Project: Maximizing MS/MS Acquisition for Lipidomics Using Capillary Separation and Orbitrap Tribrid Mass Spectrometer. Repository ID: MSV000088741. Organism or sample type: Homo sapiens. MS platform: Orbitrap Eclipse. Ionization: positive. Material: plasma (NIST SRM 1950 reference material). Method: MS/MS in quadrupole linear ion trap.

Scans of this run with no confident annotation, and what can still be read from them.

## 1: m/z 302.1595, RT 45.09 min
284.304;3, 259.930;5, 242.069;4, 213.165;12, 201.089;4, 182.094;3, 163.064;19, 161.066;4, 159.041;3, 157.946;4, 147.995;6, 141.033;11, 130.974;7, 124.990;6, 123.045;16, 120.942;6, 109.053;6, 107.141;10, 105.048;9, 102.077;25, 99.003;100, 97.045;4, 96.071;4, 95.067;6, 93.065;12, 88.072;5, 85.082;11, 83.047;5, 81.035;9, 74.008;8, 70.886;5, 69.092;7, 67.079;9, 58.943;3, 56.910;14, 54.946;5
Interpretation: Ion formula C14H24NO6+; adduct and structure open. A better scan would help confirm this. Some main peaks are unassigned, so the spectrum may be mixed.

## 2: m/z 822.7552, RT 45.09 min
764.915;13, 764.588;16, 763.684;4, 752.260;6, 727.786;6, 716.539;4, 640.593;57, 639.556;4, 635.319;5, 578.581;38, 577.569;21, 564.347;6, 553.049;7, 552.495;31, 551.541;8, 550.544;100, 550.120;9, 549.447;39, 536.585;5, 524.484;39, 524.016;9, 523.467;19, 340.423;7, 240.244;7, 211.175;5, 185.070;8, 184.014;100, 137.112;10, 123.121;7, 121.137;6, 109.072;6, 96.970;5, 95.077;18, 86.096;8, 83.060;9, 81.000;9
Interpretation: Tentative composition C51H100NO6+.

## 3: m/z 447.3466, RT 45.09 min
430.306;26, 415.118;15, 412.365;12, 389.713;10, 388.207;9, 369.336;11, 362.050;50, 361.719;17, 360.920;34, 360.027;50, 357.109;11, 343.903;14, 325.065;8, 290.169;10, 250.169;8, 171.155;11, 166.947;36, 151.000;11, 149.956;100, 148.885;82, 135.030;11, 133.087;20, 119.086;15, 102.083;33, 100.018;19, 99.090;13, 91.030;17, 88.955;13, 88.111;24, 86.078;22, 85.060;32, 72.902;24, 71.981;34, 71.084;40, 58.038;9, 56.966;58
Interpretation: Tentative composition C28H47O4+. Some main peaks are unassigned, so the spectrum may be mixed.

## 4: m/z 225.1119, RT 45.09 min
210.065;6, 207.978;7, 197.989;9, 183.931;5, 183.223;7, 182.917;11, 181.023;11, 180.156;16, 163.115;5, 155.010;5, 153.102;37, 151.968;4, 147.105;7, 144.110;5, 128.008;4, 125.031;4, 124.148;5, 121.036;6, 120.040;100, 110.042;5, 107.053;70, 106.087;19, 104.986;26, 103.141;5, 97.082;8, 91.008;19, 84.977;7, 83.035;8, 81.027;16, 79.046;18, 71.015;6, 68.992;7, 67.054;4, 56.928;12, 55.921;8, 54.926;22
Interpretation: Ion formula C12H17O4+; adduct and structure open. A better scan would help confirm this. Some main peaks are unassigned, so the spectrum may be mixed.

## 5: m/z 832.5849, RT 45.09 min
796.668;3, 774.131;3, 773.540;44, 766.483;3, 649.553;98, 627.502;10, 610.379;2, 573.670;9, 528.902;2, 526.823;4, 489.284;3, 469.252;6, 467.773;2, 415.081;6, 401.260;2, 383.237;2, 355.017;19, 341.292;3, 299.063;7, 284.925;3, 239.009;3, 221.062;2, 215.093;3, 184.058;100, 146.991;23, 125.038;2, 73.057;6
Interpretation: Tentative composition C48H83NO8P+.

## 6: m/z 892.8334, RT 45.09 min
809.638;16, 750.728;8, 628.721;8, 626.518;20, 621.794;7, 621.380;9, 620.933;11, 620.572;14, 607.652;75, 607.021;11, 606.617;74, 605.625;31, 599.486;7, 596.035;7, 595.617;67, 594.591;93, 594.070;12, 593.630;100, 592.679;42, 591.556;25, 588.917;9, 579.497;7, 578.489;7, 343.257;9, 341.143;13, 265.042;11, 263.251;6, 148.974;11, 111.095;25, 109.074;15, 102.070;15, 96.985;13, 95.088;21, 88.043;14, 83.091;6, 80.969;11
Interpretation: Tentative composition C56H110NO6+.

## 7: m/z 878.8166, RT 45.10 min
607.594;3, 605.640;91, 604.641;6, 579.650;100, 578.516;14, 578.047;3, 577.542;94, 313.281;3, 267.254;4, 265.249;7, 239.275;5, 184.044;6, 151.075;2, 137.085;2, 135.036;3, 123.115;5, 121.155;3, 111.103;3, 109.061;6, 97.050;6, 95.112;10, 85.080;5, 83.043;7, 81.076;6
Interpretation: Tentative composition C55H108NO6+.

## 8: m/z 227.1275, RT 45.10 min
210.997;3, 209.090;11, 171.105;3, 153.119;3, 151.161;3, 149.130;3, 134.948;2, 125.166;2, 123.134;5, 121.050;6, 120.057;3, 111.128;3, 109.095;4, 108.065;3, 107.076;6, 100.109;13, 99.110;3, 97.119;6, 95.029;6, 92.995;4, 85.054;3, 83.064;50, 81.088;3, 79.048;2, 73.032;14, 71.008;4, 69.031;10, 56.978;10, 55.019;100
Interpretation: Ion formula C12H19O4+; adduct and structure open. A better scan would help confirm this.

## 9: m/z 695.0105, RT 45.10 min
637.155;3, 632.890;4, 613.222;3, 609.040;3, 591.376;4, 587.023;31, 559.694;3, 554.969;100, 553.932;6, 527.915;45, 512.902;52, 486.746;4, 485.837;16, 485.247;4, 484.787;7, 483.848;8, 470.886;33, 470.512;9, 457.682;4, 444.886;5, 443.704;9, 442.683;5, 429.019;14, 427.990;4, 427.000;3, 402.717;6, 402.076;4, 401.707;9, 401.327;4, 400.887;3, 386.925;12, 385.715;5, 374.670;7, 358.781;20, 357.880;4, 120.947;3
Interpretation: Reads as inorganic or metal-containing ion. Confidence 0.65.

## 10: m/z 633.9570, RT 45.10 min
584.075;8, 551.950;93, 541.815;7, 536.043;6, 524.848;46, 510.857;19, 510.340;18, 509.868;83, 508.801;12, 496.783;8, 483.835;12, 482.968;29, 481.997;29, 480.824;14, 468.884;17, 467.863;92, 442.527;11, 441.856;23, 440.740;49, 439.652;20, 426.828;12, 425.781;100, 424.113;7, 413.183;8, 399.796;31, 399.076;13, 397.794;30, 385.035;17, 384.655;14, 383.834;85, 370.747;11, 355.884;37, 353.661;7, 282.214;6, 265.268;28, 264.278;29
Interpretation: Reads as inorganic or metal-containing ion. Confidence 0.65.

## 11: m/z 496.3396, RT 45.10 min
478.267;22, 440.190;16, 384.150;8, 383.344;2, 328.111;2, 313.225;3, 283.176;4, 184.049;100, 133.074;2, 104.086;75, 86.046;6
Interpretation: Ion formula C24H51NO7P+; adduct and structure open. A better scan would help confirm this.

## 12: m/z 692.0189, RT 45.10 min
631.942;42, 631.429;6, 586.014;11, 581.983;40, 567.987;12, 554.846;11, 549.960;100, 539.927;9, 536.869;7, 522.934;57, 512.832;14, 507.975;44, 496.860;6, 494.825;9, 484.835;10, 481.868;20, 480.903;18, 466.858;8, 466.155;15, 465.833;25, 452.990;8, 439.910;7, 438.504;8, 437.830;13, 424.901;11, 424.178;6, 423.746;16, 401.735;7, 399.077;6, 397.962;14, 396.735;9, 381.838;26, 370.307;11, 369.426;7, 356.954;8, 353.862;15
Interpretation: Reads as inorganic or metal-containing ion. Confidence 0.65.

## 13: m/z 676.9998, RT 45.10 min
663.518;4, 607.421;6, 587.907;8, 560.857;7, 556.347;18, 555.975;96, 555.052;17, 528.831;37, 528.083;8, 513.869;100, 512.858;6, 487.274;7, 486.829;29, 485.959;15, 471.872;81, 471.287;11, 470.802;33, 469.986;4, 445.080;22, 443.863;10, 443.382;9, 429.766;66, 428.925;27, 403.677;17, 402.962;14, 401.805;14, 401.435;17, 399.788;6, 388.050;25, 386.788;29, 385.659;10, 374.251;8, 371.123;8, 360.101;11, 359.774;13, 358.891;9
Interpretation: Reads as inorganic or metal-containing ion. Confidence 0.65.

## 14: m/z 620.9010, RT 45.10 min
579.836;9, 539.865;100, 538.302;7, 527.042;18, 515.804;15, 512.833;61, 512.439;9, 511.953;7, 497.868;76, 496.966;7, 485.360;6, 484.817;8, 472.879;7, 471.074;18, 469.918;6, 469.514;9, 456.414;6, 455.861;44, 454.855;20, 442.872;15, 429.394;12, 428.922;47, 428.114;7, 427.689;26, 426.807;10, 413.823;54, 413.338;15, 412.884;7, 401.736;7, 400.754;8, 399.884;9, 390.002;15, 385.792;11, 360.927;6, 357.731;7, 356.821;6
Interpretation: Reads as inorganic or metal-containing ion. Confidence 0.65.

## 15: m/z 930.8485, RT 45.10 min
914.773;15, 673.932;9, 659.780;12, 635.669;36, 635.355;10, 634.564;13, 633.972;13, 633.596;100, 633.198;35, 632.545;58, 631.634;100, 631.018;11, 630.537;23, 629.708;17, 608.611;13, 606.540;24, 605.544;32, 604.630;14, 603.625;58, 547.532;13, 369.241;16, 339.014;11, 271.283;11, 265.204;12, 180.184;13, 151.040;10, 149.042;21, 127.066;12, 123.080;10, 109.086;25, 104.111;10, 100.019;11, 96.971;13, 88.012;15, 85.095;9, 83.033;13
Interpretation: Tentative composition C59H112NO6+.

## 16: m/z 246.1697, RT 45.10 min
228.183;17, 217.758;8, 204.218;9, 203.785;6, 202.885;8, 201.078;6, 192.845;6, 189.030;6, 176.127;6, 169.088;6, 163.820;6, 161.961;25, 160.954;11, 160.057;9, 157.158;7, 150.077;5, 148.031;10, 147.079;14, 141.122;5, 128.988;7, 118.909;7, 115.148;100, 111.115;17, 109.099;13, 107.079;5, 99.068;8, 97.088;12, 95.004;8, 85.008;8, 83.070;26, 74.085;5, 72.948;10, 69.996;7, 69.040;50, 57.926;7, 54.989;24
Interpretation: Unassigned.
